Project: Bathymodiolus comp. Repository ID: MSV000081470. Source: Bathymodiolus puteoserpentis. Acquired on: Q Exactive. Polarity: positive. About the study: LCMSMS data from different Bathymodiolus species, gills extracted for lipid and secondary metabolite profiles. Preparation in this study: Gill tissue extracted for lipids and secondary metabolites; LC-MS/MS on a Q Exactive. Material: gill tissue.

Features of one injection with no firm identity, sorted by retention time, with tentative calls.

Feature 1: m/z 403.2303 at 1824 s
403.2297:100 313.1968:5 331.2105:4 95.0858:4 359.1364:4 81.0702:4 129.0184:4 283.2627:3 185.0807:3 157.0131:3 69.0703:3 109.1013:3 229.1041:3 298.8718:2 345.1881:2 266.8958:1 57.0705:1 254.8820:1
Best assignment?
Fragments with one fitting formula: 129.0184 C5H5O4+, 109.1013 C8H13+, 95.0858 C7H11+, 81.0702 C6H9+, 69.0703 C5H9+, 57.0705 C4H9+.

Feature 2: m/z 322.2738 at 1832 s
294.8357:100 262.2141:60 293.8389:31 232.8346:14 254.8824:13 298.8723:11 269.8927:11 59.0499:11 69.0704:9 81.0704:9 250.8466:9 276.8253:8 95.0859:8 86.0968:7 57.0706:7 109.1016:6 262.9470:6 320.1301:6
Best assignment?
Ion C20H36NO2+, likely [M+NH4]+ of C20H32O2; structure open. Some main peaks are unassigned, so the spectrum may be mixed.

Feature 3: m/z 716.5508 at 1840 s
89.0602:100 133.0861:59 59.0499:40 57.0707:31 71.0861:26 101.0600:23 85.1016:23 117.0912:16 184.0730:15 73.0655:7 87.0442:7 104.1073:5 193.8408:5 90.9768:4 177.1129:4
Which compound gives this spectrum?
[M+NH4]+ of C36H74O12; a weak lead is CCCCCCCCCCCCCCOCCOCCOCCOCCOCCOCCOCCOCCOCCOCCOCCO or something close to it. Class: Organooxygen compounds. Estimated probability 0.54.
Peak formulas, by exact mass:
- 57.0707 = C4H9+
- 59.0499 = C3H7O+
- 71.0861 = C5H11+
- 73.0655 = C4H9O+
- 85.1016 = C6H13+
- 87.0442 = C4H7O2+
- 89.0602 = C4H9O2+
- 101.0600 = C5H9O2+
- 117.0912 = C6H13O2+
- 133.0861 = C6H13O3+
- 177.1129 = C8H17O4+
- 184.0730 = C9H12O4+•
Structure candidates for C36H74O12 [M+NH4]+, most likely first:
- CCCCCCCCCCCCCCOCCOCCOCCOCCOCCOCCOCCOCCOCCOCCOCCO 0.54
- not listed 0.46

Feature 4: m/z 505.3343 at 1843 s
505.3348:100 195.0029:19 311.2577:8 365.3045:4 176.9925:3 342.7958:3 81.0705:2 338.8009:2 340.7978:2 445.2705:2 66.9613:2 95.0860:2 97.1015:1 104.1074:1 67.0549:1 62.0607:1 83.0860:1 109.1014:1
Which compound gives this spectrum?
Composition C24H50NaO9+; not identified further. This ion alone may not settle the call.

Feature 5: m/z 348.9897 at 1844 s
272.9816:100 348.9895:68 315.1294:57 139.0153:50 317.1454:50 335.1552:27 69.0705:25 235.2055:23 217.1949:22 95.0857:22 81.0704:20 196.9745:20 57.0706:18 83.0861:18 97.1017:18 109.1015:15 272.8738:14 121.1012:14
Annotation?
Best ion formula, uncertain: C9H18Cl3NaO4P+.

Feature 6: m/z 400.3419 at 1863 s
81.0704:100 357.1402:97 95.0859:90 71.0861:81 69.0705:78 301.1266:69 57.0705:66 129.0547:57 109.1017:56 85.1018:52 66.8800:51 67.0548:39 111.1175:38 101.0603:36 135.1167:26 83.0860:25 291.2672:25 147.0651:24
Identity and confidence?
Ion C23H46NO4+, likely [M+NH4]+ of C23H42O4; structure open. Estimated probability 0.96.
Peak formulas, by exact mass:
- 57.0705 = C4H9+
- 67.0548 = C5H7+
- 69.0705 = C5H9+
- 71.0861 = C5H11+
- 81.0704 = C6H9+
- 83.0860 = C6H11+
- 85.1018 = C6H13+
- 95.0859 = C7H11+
- 101.0603 = C5H9O2+
- 109.1017 = C8H13+
- 111.1175 = C8H15+
- 129.0547 = C6H9O3+
- 135.1167 = C10H15+
- 147.0651 = C6H11O4+

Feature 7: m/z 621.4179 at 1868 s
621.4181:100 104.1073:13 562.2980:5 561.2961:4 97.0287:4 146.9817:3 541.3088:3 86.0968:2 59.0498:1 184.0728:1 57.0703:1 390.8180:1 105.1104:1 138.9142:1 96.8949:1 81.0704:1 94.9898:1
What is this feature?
Fragments with one fitting formula: 104.1073 C5H14NO+, 97.0287 C5H5O2+, 86.0968 C5H12N+, 59.0498 C3H7O+, 57.0703 C4H9+. Commonly read as 104.1073 (choline), though other structures fit.

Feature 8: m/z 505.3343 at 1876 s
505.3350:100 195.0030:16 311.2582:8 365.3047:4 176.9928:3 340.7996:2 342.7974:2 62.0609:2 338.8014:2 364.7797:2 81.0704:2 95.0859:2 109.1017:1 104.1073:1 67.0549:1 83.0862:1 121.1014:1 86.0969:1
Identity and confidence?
Best ion formula, uncertain: C24H50NaO9+. This ion alone may not settle the call.

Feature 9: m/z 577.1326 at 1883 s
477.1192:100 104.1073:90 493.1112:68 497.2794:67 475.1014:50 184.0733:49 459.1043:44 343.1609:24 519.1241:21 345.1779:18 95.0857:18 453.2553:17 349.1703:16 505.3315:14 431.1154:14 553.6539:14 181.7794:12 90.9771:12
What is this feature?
Fragments with one fitting formula: 104.1073 C5H14NO+, 95.0857 C7H11+. Commonly read as 104.1073 (choline), though other structures fit.

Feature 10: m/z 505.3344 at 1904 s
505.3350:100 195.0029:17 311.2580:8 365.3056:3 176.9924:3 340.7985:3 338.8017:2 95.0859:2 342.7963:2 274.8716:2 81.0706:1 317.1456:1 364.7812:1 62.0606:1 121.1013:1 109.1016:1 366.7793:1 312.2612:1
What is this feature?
Composition C24H50NaO9+; not identified further. This ion alone may not settle the call.

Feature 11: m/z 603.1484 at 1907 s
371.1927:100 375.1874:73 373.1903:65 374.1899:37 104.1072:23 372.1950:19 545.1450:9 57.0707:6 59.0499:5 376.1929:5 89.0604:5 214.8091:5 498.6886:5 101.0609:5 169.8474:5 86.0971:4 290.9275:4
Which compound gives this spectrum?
Fragments with one fitting formula: 104.1072 C5H14NO+, 59.0499 C3H7O+. Commonly read as 104.1072 (choline), though other structures fit.

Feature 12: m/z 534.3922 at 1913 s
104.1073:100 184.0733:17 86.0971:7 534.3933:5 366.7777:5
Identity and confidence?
Best ion formula, uncertain: C28H57NO6P+. Class: Glycerophospholipids. Estimated probability 0.87.
Peak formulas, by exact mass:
- 86.0971 = C5H12N+
- 104.1073 = C5H14NO+
- 184.0733 = C5H15NO4P+
- 534.3933 = precursor

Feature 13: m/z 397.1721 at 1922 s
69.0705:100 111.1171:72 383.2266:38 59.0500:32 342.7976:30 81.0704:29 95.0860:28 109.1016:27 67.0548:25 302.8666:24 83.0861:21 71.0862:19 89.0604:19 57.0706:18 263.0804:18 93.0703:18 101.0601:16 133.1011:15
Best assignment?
Fragments with one fitting formula: 133.1011 C10H13+, 111.1171 C8H15+, 109.1016 C8H13+, 101.0601 C5H9O2+, 95.0860 C7H11+, 93.0703 C7H9+, 89.0604 C4H9O2+, 83.0861 C6H11+, 81.0704 C6H9+, 71.0862 C5H11+, 69.0705 C5H9+, 67.0548 C5H7+. Commonly read as 89.0604 (polyethylene glycol unit), though other structures fit.

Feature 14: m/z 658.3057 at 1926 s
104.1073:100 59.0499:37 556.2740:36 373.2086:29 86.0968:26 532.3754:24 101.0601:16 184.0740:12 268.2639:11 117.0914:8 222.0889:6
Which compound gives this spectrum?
Fragments with one fitting formula: 117.0914 C6H13O2+, 104.1073 C5H14NO+, 101.0601 C5H9O2+, 86.0968 C5H12N+. Commonly read as 104.1073 (choline), though other structures fit.

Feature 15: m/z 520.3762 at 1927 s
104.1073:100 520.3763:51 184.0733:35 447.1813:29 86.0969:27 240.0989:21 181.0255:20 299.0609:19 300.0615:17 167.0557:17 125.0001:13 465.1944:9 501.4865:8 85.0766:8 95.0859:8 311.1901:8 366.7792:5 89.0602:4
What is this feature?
Probably LPC O-19:2, C27H54NO6P, as [M+H]+. Estimated probability 0.77.
Peak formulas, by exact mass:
- 86.0969 = C5H12N+
- 95.0859 = C7H11+
- 104.1073 = C5H14NO+
- 125.0001 = C2H6O4P+
- 184.0733 = C5H15NO4P+
- 520.3763 = precursor

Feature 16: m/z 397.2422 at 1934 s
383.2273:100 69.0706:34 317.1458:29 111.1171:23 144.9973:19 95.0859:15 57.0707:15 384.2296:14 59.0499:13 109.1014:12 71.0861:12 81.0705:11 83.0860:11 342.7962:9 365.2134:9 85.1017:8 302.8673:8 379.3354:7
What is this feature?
Fragments with one fitting formula: 111.1171 C8H15+, 109.1014 C8H13+, 95.0859 C7H11+, 85.1017 C6H13+, 83.0860 C6H11+, 81.0705 C6H9+, 71.0861 C5H11+, 69.0706 C5H9+. Candidate ion formulas, none certain: C18H37O9+ (score 0.36, explains 59%).

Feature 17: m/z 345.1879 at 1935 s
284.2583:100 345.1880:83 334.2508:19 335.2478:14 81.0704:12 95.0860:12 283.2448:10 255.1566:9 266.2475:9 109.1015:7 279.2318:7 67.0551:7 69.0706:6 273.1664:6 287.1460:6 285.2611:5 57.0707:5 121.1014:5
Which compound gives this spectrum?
Fragments with one fitting formula: 109.1015 C8H13+, 95.0860 C7H11+, 81.0704 C6H9+, 69.0706 C5H9+.

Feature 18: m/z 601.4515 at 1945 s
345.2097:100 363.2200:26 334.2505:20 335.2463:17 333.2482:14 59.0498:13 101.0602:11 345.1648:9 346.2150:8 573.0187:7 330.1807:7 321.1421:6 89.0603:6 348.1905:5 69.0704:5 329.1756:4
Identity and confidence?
Fragments with one fitting formula: 101.0602 C5H9O2+, 89.0603 C4H9O2+, 59.0498 C3H7O+.

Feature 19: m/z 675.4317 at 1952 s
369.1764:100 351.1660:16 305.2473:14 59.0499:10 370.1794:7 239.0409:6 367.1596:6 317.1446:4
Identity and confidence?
Candidate ion formulas, none certain: C35H63O12+ (score 0.73, explains 82%). The first would be C35H62O12 as [M+H]+. Under C35H63O12+: fragment formulas: 369.1764 C15H29O10+, 367.1596 C15H27O10+, 351.1660 C15H27O9+, 317.1446 C11H25O10+, 305.2473 C20H33O2+, 239.0409 C7H11O9+, 59.0499 C3H7O+.

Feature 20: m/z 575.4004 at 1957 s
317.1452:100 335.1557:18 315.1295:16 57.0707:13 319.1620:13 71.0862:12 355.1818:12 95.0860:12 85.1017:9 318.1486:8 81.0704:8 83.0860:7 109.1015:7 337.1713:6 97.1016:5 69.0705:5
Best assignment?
Fragments with one fitting formula: 109.1015 C8H13+, 97.1016 C7H13+, 95.0860 C7H11+, 85.1017 C6H13+, 83.0860 C6H11+, 81.0704 C6H9+, 71.0862 C5H11+.

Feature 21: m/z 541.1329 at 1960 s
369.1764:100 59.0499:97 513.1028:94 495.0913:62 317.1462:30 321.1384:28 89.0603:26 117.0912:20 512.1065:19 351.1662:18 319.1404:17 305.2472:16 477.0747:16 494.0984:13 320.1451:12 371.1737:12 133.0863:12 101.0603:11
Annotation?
Neutral losses: C2H4 to 513.1028. Fragments with one fitting formula: 133.0863 C6H13O3+, 117.0912 C6H13O2+, 101.0603 C5H9O2+, 89.0603 C4H9O2+. Commonly read as 89.0603 (polyethylene glycol unit), though other structures fit.

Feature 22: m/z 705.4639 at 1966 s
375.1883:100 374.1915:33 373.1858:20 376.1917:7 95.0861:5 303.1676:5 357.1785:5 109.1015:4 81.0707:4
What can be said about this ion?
Fragments with one fitting formula: 95.0861 C7H11+. Candidate ion formulas, none certain: C34H65N4O11+ (score 0.09, explains 95%).

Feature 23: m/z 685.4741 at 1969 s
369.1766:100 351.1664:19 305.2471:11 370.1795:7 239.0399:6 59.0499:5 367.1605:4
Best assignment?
Candidate ion formulas, none certain: C35H65N4O9+ (score 0.20, explains 97%).

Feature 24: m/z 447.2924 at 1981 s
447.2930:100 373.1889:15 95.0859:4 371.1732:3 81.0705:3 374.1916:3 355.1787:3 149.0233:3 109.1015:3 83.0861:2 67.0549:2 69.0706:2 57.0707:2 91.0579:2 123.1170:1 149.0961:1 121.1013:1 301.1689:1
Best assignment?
Composition C21H44NaO8+; not identified further. This ion alone may not settle the call.

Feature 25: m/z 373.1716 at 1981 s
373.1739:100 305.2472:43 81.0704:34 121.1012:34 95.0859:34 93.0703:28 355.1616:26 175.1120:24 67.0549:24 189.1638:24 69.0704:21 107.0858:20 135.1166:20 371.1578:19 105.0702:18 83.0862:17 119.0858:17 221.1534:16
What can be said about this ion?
Neutral losses: H2O to 355.1616. Fragments with one fitting formula: 121.1012 C9H13+, 119.0858 C9H11+, 107.0858 C8H11+, 105.0702 C8H9+, 95.0859 C7H11+, 93.0703 C7H9+, 83.0862 C6H11+, 81.0704 C6H9+, 69.0704 C5H9+, 67.0549 C5H7+.
